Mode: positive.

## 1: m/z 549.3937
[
55.0183 ; intensité 44 C3H3O+
69.0702 ; intensité 16 C5H9+
95.0855 ; intensité 29 C7H11+
97.0648 ; intensité 100 C6H9O+
119.0854 ; intensité 23 C9H11+
121.1010 ; intensité 17 C9H13+
135.1166 ; intensité 16 C10H15+
143.0854 ; intensité 20 C11H11+
147.1165 ; intensité 16 C11H15+
157.1011 ; intensité 23 C12H13+
159.1167 ; intensité 16 C12H15+
171.1164 ; intensité 17 C13H15+
185.1325 ; intensité 24 C14H17+
189.1635 ; intensité 37 C14H21+
191.1794 ; intensité 48 C14H23+
199.1480 ; intensité 39 C15H19+
227.1430 ; intensité 19 C16H19O+
245.1539 ; intensité 17 C16H21O2+
]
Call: Ion formula probably C36H53O4+. RT 422 s.

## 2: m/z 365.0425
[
286.0836 ; intensité 6
291.0054 ; intensité 6 C15H8KO4+ (loss of C3H6O2)
305.0204 ; intensité 2
306.0291 ; intensité 100 C16H11KO4+•
321.0525 ; intensité 40 C17H14KO4+ (loss of CO2)
333.0161 ; intensité 30 C17H10KO5+ (loss of CH4O)
365.0428 ; intensité 4 precursor
]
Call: Ion formula probably C18H14KO6+. Another ion of the same compound would help confirm this. RT 454 s.

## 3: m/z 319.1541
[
75.0917 ; intensité 2
112.0913 ; intensité 2
231.1019 ; intensité 12 C14H15O3+ (loss of C4H8O2)
232.1092 ; intensité 16 C14H16O3+•
319.1540 ; intensité 100 precursor
]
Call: Ion C18H23O5+, likely [M+H]+ of C18H22O5; structure open. RT 387 s.
Candidates for C18H22O5 [M+H]+, with the chance of each: ethyl 3-(5,6,7-trimethoxynaphthalen-2-yl)propanoate, CCOC(=O)CCc1ccc2c(OC)c(OC)c(OC)cc2c1: 0.33 | CCOC(=O)CC1(C)C2=C(CCCC2=O)OC2=C1C(=O)CCC2: 0.09 | ethyl 3-(6,7,8-trimethoxynaphthalen-2-yl)propanoate, CCOC(=O)CCc1ccc2cc(OC)c(OC)c(OC)c2c1: 0.06 | CCCc1cc(O)c2c(C)c(CCC(=O)OCC)c(=O)oc2c1: 0.05 | not listed: 0.47

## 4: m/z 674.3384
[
77.9787 ; intensité 5
95.0857 ; intensité 9 C7H11+
97.9079 ; intensité 5
105.0699 ; intensité 7 C8H9+
109.1009 ; intensité 11 C8H13+
119.0851 ; intensité 6 C9H11+
123.1172 ; intensité 8 C9H15+
133.1011 ; intensité 8 C10H13+
159.1181 ; intensité 7
161.1326 ; intensité 19 C12H17+
173.1320 ; intensité 11 C13H17+
175.1481 ; intensité 7 C13H19+
187.1482 ; intensité 10 C14H19+
213.1637 ; intensité 10 C16H21+
269.2263 ; intensité 100 C20H29+
287.2377 ; intensité 30 C20H31O+
387.8145 ; intensité 7
409.4223 ; intensité 6
]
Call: Ion formula probably C32H52NO14+. RT 405 s.

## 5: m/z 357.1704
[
85.0650 ; intensité 30 C5H9O+
119.0493 ; intensité 11 C8H7O+
131.0493 ; intensité 22 C9H7O+
133.0643 ; intensité 14 C9H9O+
137.0597 ; intensité 100 C8H9O2+
149.0598 ; intensité 16 C9H9O2+
151.0752 ; intensité 42 C9H11O2+
161.0960 ; intensité 15 C11H13O+ (loss of C10H12O4)
167.0705 ; intensité 17 C9H11O3+ (loss of C12H14O2)
189.0910 ; intensité 26 C12H13O2+ (loss of C9H12O3)
241.0862 ; intensité 23 C15H13O3+ (loss of C6H12O2)
255.1014 ; intensité 19 C16H15O3+ (loss of C5H10O2)
269.0811 ; intensité 28 C16H13O4+ (loss of C5H12O)
283.0962 ; intensité 15 C17H15O4+ (loss of C4H10O)
284.1033 ; intensité 15
301.1064 ; intensité 18 C17H17O5+ (loss of C4H8)
316.1306 ; intensité 32 C18H20O5+•
357.1685 ; intensité 20 precursor
]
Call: Ion formula probably C21H25O5+. RT 403 s.

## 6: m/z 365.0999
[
79.9207 ; intensité 1
90.8835 ; intensité 1
190.9235 ; intensité 1
245.7859 ; intensité 1
306.0294 ; intensité 2
335.0143 ; intensité 1
335.0530 ; intensité 17 C17H12NaO6+ (loss of C2H6)
349.0691 ; intensité 1 C18H14NaO6+ (loss of CH4)
350.0762 ; intensité 29 C18H15NaO6+•
365.0997 ; intensité 100 precursor
]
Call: Tentatively 6-Demethoxytangeretin, COc1ccc(-c2cc(=O)c3c(OC)cc(OC)c(OC)c3o2)cc1 or a related isomer (C19H18O6, [M+Na]+). Class: Flavonoids. RT 473 s.
Candidates for C19H18O6 [M+Na]+, with the chance of each: Scutellarein tetramethyl ether, COc1ccc(-c2cc(=O)c3c(OC)c(OC)c(OC)cc3o2)cc1: 0.30 | 6-Demethoxytangeretin, COc1ccc(-c2cc(=O)c3c(OC)cc(OC)c(OC)c3o2)cc1: 0.07 | not listed: 0.63

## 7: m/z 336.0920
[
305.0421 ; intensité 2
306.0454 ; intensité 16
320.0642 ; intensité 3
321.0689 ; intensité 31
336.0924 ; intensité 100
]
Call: Ranked ion formulas (unconfirmed): C18H20Cl2NO+ 0.31; C12H18NO10+ 0.10. RT 462 s.

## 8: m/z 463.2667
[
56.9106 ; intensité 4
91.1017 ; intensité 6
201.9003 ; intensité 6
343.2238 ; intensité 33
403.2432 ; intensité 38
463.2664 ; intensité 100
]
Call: Ion formula probably C24H40NaO7+. RT 383 s.

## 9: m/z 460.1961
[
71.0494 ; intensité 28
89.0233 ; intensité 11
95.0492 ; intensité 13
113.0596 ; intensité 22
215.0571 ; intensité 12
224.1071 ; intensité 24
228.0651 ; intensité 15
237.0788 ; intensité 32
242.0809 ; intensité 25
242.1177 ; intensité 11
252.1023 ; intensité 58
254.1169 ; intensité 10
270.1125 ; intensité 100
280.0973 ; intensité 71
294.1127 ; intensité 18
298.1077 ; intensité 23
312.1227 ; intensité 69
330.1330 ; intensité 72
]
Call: Ranked ion formulas (unconfirmed): C24H30NO8+ 0.55. If C24H30NO8+: assigned ions: 330.1330 C18H20NO5+, 312.1227 C18H18NO4+, 298.1077 C17H16NO4+, 294.1127 C18H16NO3+, 280.0973 C17H14NO3+, 270.1125 C16H16NO3+, 254.1169 C16H16NO2+, 252.1023 C16H14NO2+, 242.1177 C15H16NO2+, 242.0809 C14H12NO3+, 228.0651 C13H10NO3+, 224.1071 C15H14NO+, 113.0596 C6H9O2+, 95.0492 C6H7O+, 89.0233 C3H5O3+, 71.0494 C4H7O+. RT 464 s.

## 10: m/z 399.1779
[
66.9195 ; intensité 3
68.9586 ; intensité 2
73.9620 ; intensité 2
187.0731 ; intensité 6 C10H12NaO2+
205.0470 ; intensité 16 C9H10NaO4+ (loss of C12H18O2)
217.0836 ; intensité 3 C11H14NaO3+ (loss of C10H14O3)
219.0639 ; intensité 2
234.0863 ; intensité 34 C11H15NaO4+•
235.0952 ; intensité 7
354.1772 ; intensité 2
399.1785 ; intensité 100 precursor
]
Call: Ion formula probably C21H28NaO6+. RT 408 s.

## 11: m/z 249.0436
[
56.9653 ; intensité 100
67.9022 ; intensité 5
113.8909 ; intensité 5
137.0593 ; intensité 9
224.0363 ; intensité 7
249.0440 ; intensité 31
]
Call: Likely inorganic or metal-containing ion. RT 485 s.

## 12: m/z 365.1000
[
181.0470 ; intensité 4 C7H10NaO4+ (loss of C12H8O2)
276.9299 ; intensité 4
335.0526 ; intensité 25 C17H12NaO6+ (loss of C2H6)
350.0764 ; intensité 33 C18H15NaO6+•
365.0998 ; intensité 100 precursor
]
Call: Ion C19H18NaO6+, likely [M+Na]+ of C19H18O6; structure open. Class: Flavonoids. RT 426 s.
Candidates for C19H18O6 [M+Na]+, with the chance of each: zapotin, COc1cccc(OC)c1-c1cc(=O)c2c(OC)c(OC)ccc2o1: 0.38 | Scutellarein tetramethyl ether, COc1ccc(-c2cc(=O)c3c(OC)c(OC)c(OC)cc3o2)cc1: 0.09 | 6-Demethoxytangeretin, COc1ccc(-c2cc(=O)c3c(OC)cc(OC)c(OC)c3o2)cc1: 0.05 | 2-(4-hydroxy-3-methylphenyl)-5,6,7-trimethoxychromen-4-one, COc1cc2oc(-c3ccc(O)c(C)c3)cc(=O)c2c(OC)c1OC: 0.03 | Cerrosillin, COc1cc(OC)cc(-c2cc(=O)c3c(OC)c(OC)ccc3o2)c1: 0.03 | not listed: 0.42

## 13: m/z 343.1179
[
110.8700 ; intensité 1
167.0705 ; intensité 1
243.2256 ; intensité 1
282.0883 ; intensité 4 C17H14O4+•
285.0751 ; intensité 1
297.0752 ; intensité 7 C17H13O5+ (loss of C2H6O)
299.0912 ; intensité 18 C17H15O5+ (loss of C2H4O)
306.7356 ; intensité 1
311.0916 ; intensité 3 C18H15O5+ (loss of CH4O)
313.0712 ; intensité 11 C17H13O6+ (loss of C2H6)
327.0860 ; intensité 17 C18H15O6+ (loss of CH4)
328.0943 ; intensité 32 C18H16O6+•
343.1177 ; intensité 100 precursor
]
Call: Ion C19H19O6+, likely [M+H]+ of C19H18O6; structure open. Class: Flavonoids. RT 427 s.
Candidates for C19H18O6 [M+H]+, with the chance of each: zapotin, COc1cccc(OC)c1-c1cc(=O)c2c(OC)c(OC)ccc2o1: 0.11 | not listed: 0.89

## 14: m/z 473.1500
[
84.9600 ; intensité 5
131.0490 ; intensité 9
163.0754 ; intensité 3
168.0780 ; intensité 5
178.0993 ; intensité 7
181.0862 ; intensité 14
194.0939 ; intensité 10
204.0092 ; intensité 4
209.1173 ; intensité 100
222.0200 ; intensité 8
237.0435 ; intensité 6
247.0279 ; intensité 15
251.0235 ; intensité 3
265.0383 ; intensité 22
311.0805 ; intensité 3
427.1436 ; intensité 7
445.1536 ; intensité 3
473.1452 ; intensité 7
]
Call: Ranked ion formulas (unconfirmed): C22H25N4O6S+ 0.10. RT 452 s.

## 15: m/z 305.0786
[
83.0163 ; intensité 1
221.1075 ; intensité 5
275.0319 ; intensité 8 C15H8NaO4+ (loss of C2H6)
290.0549 ; intensité 22 C16H11NaO4+•
305.0785 ; intensité 100 precursor
]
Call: Ion C17H14NaO4+, likely [M+Na]+ of C17H14O4; structure open. RT 436 s.
Candidates for C17H14O4 [M+Na]+, with the chance of each: 3,7-Dimethoxyflavone, COc1ccc2c(=O)c(OC)c(-c3ccccc3)oc2c1: 0.24 | 3,5-dimethoxyflavone, COc1c(-c2ccccc2)oc2cccc(OC)c2c1=O: 0.07 | 2-[(3,4-dimethoxyphenyl)methylidene]-1-benzofuran-3-one, COc1ccc(C=C2Oc3ccccc3C2=O)cc1OC: 0.07 | not listed: 0.62

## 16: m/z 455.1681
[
167.0679 ; intensité 25 C7H12NaO3+
168.2113 ; intensité 4
185.0231 ; intensité 4
198.9394 ; intensité 4
235.1313 ; intensité 24 C12H20NaO3+
358.7910 ; intensité 5
383.1452 ; intensité 8
395.1456 ; intensité 19 C21H24NaO6+ (loss of C2H4O2)
455.1671 ; intensité 100 precursor
]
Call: Ion formula probably C23H28NaO8+. RT 443 s.

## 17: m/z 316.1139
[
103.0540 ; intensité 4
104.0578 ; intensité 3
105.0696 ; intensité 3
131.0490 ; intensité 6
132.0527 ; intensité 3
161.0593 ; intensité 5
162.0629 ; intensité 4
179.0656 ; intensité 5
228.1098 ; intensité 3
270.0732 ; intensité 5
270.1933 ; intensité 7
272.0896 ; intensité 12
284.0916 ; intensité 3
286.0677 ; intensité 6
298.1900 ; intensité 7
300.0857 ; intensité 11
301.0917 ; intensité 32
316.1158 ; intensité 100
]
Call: Small ions: 105.0696 C8H9+, 103.0540 C8H7+. RT 465 s.

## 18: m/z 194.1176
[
58.0656 ; intensité 20 C3H8N+ (loss of C8H8O2)
107.0491 ; intensité 4 C7H7O+ (loss of C4H9NO)
135.0441 ; intensité 62 C8H7O2+ (loss of C3H9N)
194.1175 ; intensité 100 precursor
]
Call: Tentatively (4-carboxyphenyl)methyl-trimethylazanium, C[N+](C)(C)Cc1ccc(C(=O)O)cc1 (C11H16NO2, [M]+). RT 473 s.
Candidates for C11H16NO2 [M]+, with the chance of each: (4-carboxyphenyl)methyl-trimethylazanium, C[N+](C)(C)Cc1ccc(C(=O)O)cc1: 0.58 | (3-carboxyphenyl)methyl-trimethylazanium, C[N+](C)(C)Cc1cccc(C(=O)O)c1: 0.06 | not listed: 0.36

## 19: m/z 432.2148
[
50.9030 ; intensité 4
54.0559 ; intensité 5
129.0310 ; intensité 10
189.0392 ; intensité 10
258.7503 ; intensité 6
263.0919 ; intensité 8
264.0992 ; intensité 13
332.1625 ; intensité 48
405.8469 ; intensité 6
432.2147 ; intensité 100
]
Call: Ranked ion formulas (unconfirmed): C20H35NO7P+ 0.30. RT 380 s.

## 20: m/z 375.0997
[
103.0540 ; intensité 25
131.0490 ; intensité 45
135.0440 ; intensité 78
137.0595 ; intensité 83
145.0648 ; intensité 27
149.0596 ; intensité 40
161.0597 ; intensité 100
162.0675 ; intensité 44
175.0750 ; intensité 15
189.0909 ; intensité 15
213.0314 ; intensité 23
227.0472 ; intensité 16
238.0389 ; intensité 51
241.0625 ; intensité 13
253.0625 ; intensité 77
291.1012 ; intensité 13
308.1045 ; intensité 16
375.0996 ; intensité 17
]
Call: Ranked ion formulas (unconfirmed): C19H20O6P+ 0.72; C20H20ClO5+ 0.22. If right, neutral C19H19O6P, [M+H]+. If C19H20O6P+: peaks explained: 291.1012 C19H15O3+, 253.0625 C12H14O4P+, 241.0625 C11H14O4P+, 227.0472 C10H12O4P+, 213.0314 C9H10O4P+, 189.0909 C12H13O2+, 175.0750 C11H11O2+, 161.0597 C10H9O2+, 149.0596 C9H9O2+, 145.0648 C10H9O+, 137.0595 C8H9O2+, 135.0440 C8H7O2+, 131.0490 C9H7O+, 103.0540 C8H7+. RT 418 s.

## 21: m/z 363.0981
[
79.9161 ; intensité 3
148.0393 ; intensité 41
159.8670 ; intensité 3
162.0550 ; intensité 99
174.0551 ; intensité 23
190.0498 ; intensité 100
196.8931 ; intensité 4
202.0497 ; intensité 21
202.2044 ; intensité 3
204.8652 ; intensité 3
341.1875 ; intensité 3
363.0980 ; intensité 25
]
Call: Ranked ion formulas (unconfirmed): C20H15N2O5+ 0.65. If right, neutral C20H14N2O5, [M+H]+. If C20H15N2O5+: fragments: 202.0497 C11H8NO3+, 190.0498 C10H8NO3+, 174.0551 C10H8NO2+, 162.0550 C9H8NO2+, 148.0393 C8H6NO2+. RT 397 s.

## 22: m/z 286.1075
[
225.0784 ; intensité 7 C14H11NO2+•
253.0733 ; intensité 19 C15H11NO3+•
270.0764 ; intensité 1
271.0839 ; intensité 38 C15H13NO4+•
286.1074 ; intensité 100 precursor
]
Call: Ion C16H16NO4+, likely [M+H]+ of C16H15NO4; structure open. Class: Quinolines and derivatives. RT 417 s.
Candidates for C16H15NO4 [M+H]+, with the chance of each: Arborinine, COc1cc2c(c(O)c1OC)c(=O)c1ccccc1n2C: 0.30 | not listed: 0.70

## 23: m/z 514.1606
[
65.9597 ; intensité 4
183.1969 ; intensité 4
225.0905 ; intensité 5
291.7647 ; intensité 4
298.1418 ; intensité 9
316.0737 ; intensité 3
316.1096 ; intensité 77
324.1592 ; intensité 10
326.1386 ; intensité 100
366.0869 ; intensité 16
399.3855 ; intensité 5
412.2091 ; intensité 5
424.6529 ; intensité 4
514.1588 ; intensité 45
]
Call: Ranked ion formulas (unconfirmed): C28H24N3O7+ 0.17; C25H30ClNNaO7+ 0.11. RT 341 s.

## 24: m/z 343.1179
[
240.2321 ; intensité 1
282.0886 ; intensité 4 C17H14O4+•
284.0664 ; intensité 1
285.0745 ; intensité 1
297.0755 ; intensité 8 C17H13O5+ (loss of C2H6O)
299.0914 ; intensité 16 C17H15O5+ (loss of C2H4O)
310.0842 ; intensité 2
311.0913 ; intensité 2 C18H15O5+ (loss of CH4O)
313.0707 ; intensité 14 C17H13O6+ (loss of C2H6)
325.0705 ; intensité 1
327.0862 ; intensité 12 C18H15O6+ (loss of CH4)
328.0941 ; intensité 32 C18H16O6+•
343.1176 ; intensité 100 precursor
]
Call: Ion C19H19O6+, likely [M+H]+ of C19H18O6; structure open. Class: Flavonoids. RT 473 s.
Candidates for C19H18O6 [M+H]+, with the chance of each: zapotin, COc1cccc(OC)c1-c1cc(=O)c2c(OC)c(OC)ccc2o1: 0.11 | not listed: 0.89

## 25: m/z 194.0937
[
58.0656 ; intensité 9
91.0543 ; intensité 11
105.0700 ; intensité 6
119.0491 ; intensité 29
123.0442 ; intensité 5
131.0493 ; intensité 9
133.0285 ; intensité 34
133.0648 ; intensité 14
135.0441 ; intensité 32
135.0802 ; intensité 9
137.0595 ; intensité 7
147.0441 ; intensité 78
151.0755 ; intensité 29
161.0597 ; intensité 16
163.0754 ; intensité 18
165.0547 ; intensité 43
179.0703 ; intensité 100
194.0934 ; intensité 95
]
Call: Reads as calcium adduct ion (CaC5H18N2O3+). RT 451 s.

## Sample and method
MS platform: Q Exactive
Preparation in this study: Natural product library plates analysed by LC-MS/MS, Q Exactive, positive ionisation mode.
Material: natural product library plate
Method: Q Exactive, positive mode
Study: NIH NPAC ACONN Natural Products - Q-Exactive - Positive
